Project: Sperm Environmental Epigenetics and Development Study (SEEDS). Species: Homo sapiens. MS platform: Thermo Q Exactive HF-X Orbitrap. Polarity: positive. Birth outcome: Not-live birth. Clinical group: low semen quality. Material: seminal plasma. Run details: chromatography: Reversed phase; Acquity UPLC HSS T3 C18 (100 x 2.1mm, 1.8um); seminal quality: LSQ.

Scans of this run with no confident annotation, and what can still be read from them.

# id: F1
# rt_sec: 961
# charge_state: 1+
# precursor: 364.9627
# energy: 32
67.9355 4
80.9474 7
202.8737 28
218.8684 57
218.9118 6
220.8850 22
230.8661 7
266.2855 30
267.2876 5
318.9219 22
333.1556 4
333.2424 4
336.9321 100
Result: Likely inorganic or metal-containing ion. (p = 0.80) The spectrum may be mixed.

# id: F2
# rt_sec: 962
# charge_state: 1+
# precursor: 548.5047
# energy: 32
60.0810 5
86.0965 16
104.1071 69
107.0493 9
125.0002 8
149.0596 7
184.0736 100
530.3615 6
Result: Small ions: 107.0493 C7H7O+, 104.1071 C5H14NO+, 86.0965 C5H12N+. Commonly read as 104.1071 (choline), though other structures fit. No formula scored well. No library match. The spectrum may be mixed.

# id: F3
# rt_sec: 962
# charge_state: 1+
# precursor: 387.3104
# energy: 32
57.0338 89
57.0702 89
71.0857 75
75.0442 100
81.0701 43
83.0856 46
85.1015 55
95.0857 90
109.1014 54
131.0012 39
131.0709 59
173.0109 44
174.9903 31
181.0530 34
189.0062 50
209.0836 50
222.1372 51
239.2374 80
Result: Best ion formula, uncertain: C22H43O5+. (p = 0.68)

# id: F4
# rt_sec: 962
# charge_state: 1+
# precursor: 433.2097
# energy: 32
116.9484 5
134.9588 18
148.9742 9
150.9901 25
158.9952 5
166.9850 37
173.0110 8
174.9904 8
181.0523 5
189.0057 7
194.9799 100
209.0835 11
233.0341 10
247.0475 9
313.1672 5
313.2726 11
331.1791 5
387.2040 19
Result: Precursor loses CH2O2 to 387.2040. Candidate ion formulas, none certain: C19H34N2O7P+, score 0.10. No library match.

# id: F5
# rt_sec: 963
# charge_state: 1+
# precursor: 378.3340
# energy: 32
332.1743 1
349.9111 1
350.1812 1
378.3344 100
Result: Best ion formula, uncertain: C22H45NNaO2+. Another ion of the same compound would help confirm this.

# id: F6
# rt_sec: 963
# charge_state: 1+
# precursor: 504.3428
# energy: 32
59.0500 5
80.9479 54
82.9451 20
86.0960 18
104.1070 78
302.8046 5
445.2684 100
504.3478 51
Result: Precursor loses C3H9N to 445.2684. Small ions: 104.1070 C5H14NO+, 86.0960 C5H12N+. Commonly read as 104.1070 (choline), 86.0960 (leucine or isoleucine immonium), though other structures fit. No formula scored well. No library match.

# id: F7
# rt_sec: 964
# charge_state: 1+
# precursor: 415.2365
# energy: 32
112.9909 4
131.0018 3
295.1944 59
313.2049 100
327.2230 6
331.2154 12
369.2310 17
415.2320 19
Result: Precursor loses CH2O2 to 369.2310. Candidate ion formulas, none certain: C19H35N4O4S+, score 0.11. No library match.

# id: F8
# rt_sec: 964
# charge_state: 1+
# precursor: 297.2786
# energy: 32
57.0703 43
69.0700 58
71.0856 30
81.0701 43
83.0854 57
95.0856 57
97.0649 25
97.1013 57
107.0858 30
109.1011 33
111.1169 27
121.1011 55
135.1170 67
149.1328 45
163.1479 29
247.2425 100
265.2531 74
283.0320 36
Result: Precursor loses CH4O to 265.2531. Tentatively the lipid FA 18:1 methyl ester (C19H36O2, [M+H]+). (p = 0.64)

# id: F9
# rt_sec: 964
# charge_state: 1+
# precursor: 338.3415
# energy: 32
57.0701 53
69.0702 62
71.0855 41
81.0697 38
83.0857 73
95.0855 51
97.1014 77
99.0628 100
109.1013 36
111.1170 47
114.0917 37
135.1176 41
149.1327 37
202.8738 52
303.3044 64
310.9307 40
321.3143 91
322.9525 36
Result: Precursor loses NH3 to 321.3143, H2O + NH3 to 303.3044. Ion formula C22H44NO+; adduct and structure open. (p = 1.00) The spectrum may be mixed.

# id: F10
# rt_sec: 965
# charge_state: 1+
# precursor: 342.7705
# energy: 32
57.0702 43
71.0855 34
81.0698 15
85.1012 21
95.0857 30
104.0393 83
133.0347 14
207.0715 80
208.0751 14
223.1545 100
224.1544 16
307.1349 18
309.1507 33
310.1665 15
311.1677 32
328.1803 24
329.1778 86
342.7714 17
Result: Small ions: 95.0857 C7H11+, 71.0855 C5H11+, 57.0702 C4H9+. No formula scored well. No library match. The spectrum may be mixed.

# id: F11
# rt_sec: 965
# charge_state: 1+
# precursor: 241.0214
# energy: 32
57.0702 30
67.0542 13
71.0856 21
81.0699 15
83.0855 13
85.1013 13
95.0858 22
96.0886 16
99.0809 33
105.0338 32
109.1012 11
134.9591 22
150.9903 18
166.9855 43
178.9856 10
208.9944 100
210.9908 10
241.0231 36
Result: Precursor loses CH4O to 208.9944. Best ion formula, uncertain: C8H15ClO2PS+.

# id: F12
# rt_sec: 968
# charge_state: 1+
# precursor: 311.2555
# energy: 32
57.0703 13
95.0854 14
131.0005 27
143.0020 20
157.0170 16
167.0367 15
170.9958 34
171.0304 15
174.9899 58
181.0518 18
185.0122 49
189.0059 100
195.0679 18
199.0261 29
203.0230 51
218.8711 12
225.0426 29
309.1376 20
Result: Small ions: 95.0854 C7H11+, 57.0703 C4H9+. No formula scored well. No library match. The spectrum may be mixed.

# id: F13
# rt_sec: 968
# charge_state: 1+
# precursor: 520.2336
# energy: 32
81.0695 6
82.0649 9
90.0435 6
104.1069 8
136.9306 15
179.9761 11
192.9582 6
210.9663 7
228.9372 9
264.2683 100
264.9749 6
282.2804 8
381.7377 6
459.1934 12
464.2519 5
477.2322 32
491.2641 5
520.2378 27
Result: Small ions: 104.1069 C5H14NO+, 82.0649 C5H8N+, 81.0695 C6H9+. No formula scored well. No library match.

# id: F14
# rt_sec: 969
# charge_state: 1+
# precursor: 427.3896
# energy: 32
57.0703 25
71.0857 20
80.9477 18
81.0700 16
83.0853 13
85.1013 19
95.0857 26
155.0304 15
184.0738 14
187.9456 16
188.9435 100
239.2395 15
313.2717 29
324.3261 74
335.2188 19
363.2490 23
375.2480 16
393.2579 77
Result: C25H51N2O3+; most likely C25H50N2O3 as [M+H]+. No structure assigned. The spectrum may be mixed.

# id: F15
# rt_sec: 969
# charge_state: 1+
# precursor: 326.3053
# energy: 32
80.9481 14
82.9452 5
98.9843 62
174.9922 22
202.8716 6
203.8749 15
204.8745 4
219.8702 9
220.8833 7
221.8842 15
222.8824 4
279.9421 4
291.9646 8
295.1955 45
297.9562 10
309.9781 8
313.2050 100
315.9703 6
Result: Ion formula C20H40NO2+; adduct and structure open. Much of the strong signal is not assigned to this ion.

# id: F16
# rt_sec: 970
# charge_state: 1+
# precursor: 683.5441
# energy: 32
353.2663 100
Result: Best ion formula, uncertain: C38H76NaO8+. This scan alone may not settle the call. (p = 0.80)

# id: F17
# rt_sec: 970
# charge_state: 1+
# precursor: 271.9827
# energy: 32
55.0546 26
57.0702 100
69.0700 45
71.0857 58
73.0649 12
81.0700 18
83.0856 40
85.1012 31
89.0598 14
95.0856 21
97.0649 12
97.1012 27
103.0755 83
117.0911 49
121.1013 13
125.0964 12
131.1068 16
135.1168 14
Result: Likely inorganic or metal-containing ion. This scan alone may not settle the call. (p = 0.78) The spectrum may be mixed.

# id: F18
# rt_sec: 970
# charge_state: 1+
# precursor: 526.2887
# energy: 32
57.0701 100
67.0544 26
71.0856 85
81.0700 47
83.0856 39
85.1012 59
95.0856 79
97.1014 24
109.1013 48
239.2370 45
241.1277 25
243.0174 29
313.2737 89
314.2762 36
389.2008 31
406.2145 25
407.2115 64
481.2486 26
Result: Small ions: 95.0856 C7H11+, 71.0856 C5H11+, 57.0701 C4H9+. No formula scored well. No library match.

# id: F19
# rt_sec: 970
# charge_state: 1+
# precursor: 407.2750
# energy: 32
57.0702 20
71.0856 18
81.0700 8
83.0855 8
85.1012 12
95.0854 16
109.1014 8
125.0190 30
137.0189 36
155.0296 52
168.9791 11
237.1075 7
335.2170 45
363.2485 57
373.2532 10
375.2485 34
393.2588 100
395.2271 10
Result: Precursor loses CH4O to 375.2485. Small ions: 95.0854 C7H11+, 71.0856 C5H11+, 57.0702 C4H9+. No formula scored well. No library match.

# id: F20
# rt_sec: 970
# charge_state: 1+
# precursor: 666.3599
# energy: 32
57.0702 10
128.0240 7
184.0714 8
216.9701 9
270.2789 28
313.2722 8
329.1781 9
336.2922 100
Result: Best ion formula, uncertain: C31H57NO12P+. This scan alone may not settle the call.

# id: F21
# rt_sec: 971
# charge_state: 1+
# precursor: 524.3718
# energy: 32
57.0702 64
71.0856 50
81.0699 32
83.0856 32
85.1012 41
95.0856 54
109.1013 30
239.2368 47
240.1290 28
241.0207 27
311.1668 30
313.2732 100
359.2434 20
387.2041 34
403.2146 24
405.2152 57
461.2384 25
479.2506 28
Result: Best ion formula, uncertain: C26H55NO7P+. (p = 0.63) The spectrum may be mixed.

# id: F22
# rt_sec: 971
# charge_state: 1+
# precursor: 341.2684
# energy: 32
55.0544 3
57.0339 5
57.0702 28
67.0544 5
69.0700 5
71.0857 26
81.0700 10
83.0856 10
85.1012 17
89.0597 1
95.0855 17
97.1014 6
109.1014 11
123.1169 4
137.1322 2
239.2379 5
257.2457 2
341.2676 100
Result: Best ion formula, uncertain: C20H37O4+. The call may need more than this one scan. (p = 0.83)

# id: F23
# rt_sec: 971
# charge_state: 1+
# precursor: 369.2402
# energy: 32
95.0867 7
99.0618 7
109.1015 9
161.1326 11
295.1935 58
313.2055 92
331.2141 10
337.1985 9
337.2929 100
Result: Ion formula C22H34NaO3+; adduct and structure open. This scan alone may not settle the call. Much of the strong signal is not assigned to this ion.

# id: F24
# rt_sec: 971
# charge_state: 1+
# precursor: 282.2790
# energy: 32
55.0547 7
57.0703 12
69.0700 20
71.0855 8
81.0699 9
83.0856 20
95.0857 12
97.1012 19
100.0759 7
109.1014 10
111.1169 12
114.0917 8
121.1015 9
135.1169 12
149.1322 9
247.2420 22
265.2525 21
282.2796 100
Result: Precursor loses NH3 to 265.2525, H2O + NH3 to 247.2420. Main product ions: 265.2525 C18H33O+, 247.2420 C18H31+, 83.0856 C6H11+. Tentatively the lipid FA 18:1 amide (C18H35NO, [M+H]+). (p = 0.51)

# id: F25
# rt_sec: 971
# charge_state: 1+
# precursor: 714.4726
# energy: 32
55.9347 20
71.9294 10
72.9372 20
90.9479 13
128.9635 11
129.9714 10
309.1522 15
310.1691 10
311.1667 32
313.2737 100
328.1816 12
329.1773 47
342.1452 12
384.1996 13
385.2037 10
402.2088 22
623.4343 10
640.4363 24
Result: No formula scored well. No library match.
